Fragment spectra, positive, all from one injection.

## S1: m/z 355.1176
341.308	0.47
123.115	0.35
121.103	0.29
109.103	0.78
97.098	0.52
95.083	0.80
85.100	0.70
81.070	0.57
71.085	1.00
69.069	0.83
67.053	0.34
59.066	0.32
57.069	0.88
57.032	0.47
Ion formula probably C20H19O6+. Much of the strong signal is not assigned to this ion. tR 16.5 min.

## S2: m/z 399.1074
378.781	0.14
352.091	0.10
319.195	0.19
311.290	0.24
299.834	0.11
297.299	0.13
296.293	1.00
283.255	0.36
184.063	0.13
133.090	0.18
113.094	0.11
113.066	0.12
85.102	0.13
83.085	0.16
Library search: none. No formula scored well. Fragments with one fitting formula: 83.085 C6H11+. tR 16.5 min.

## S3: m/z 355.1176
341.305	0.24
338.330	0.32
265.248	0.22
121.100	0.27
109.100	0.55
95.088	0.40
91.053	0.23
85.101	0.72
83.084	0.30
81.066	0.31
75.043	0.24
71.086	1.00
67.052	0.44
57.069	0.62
Ion formula probably C20H19O6+. tR 16.5 min.

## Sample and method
Organism: Homo sapiens
Instrument: 6520 Quadrupole Time-of-Flight LC/MS
Study design: In vitro metabolism of curcumin by human liver microsomes, analysed by LC-MS to detect curcumin metabolites.
Preparation in this study: Curcumin incubated with human liver microsomes in vitro; analysed by LC-QTOF MS on an Agilent 6520.
Run details: material: human liver microsomes; treatment: curcumin; setting: in vitro incubation
Project: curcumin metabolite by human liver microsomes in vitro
Tags: curcumin, metabolite
Accession: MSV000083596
